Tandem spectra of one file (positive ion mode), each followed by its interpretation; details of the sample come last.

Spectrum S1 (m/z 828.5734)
{"ms2": [[59.0613, 3], [71.0738, 4], [86.0972, 47, "C5H12N+"], [90.9772, 3], [91.9301, 20], [134.1180, 3], [146.9824, 25, "C2H5NaO4P+"], [178.9353, 3], [184.0740, 19], [236.1494, 3], [327.2265, 4], [346.9271, 3], [645.5073, 100], [646.5117, 26], [769.5002, 25, "C40H75NaO10P+ (C3H9N lost)"], [828.5742, 61, "C43H84NNaO10P+ (precursor)"]]}
Assignment: Tentatively the lipid PC 35:1;O2 (C43H84NO10P, [M+Na]+). Eluted at 6.8 min.

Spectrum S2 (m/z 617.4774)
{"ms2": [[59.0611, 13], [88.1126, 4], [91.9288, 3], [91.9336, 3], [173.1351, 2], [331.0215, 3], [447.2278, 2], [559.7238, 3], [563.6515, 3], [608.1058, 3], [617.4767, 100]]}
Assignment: Tentative composition C36H66NaO6+. This scan alone may not settle the call. Eluted at 6.8 min.

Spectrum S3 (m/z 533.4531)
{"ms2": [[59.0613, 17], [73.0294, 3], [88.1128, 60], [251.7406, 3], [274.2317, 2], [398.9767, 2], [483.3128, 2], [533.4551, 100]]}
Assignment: The ion is C32H62NaO4+. This ion alone may not settle the call. Eluted at 6.8 min.

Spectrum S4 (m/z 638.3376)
{"ms2": [[57.0708, 23, "C4H9+"], [69.0355, 4], [91.9293, 4], [143.0856, 3], [147.0208, 2], [147.1171, 8, "C11H15+"], [159.0809, 7, "C11H11O+"], [175.0156, 5, "C6H8O4P+"], [213.1637, 4], [215.1434, 9, "C15H19O+"], [223.0524, 75], [224.0555, 5], [241.0627, 12, "C11H14O4P+"], [243.1737, 5], [271.2061, 17, "C19H27O+"], [279.1153, 29], [297.1256, 5, "C15H22O4P+"], [335.1785, 13], [397.0598, 6, "C17H19O7P2+"], [433.1540, 4, "C19H31O7P2+"], [453.1237, 21, "C21H27O7P2+"], [454.1278, 5], [509.1867, 44, "C25H35O7P2+"], [510.1889, 8], [565.2492, 23, "C29H43O7P2+ (C4H11N lost)"], [566.2499, 5], [621.3120, 100, "C33H51O7P2+ (NH3 lost)"], [622.3160, 28]]}
Assignment: [M+NH4]+ of C33H50O7P2; best candidate, uncertain: CC(C)(C)c1ccc(OP2OCC3(CO2)COP(=O)(Oc2ccc(C(C)(C)C)cc2C(C)(C)C)OC3)c(C(C)(C)C)c1. Eluted at 6.8 min.
Candidates for C33H50O7P2 [M+NH4]+, with the chance of each: CC(C)(C)c1ccc(OP2OCC3(CO2)COP(=O)(Oc2ccc(C(C)(C)C)cc2C(C)(C)C)OC3)c(C(C)(C)C)c1, p=55%; not listed, p=45%

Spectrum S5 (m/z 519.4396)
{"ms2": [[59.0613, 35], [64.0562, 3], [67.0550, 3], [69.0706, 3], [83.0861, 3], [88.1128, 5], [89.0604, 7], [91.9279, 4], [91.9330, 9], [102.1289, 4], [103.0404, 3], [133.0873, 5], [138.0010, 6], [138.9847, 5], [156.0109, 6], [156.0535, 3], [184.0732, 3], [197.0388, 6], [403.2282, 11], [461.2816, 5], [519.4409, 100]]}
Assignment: The ion is C31H60NaO4+. This ion alone may not settle the call. Eluted at 6.9 min.

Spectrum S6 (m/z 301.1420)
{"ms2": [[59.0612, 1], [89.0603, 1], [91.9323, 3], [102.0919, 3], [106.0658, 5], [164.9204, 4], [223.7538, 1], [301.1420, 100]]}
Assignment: Low-mass fragments fit 106.0658 C7H8N+, 89.0603 C4H9O2+, 59.0612 C2H7N2+. Eluted at 7.0 min.

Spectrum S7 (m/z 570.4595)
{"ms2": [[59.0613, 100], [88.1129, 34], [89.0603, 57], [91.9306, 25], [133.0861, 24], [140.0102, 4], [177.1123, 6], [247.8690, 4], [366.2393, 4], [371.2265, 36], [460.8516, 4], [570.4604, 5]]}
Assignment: Low-mass fragments fit 89.0603 C4H9O2+, 88.1129 C5H14N+, 59.0613 C2H7N2+. Eluted at 7.0 min.

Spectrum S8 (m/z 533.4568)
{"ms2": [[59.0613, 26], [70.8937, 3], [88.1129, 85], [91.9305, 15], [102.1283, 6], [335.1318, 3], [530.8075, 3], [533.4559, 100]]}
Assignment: The ion is C32H62NaO4+. This ion alone may not settle the call. Some main peaks are unassigned, so the spectrum may be mixed. Eluted at 7.0 min.

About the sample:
Organism or sample type: Homo sapiens
Acquired on: Q-Exactive
Preparation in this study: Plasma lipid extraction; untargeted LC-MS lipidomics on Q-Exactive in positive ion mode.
Material: plasma
Method: positive mode LC-MS, Q-Exactive
Clinical group: early-stage lung cancer
Project: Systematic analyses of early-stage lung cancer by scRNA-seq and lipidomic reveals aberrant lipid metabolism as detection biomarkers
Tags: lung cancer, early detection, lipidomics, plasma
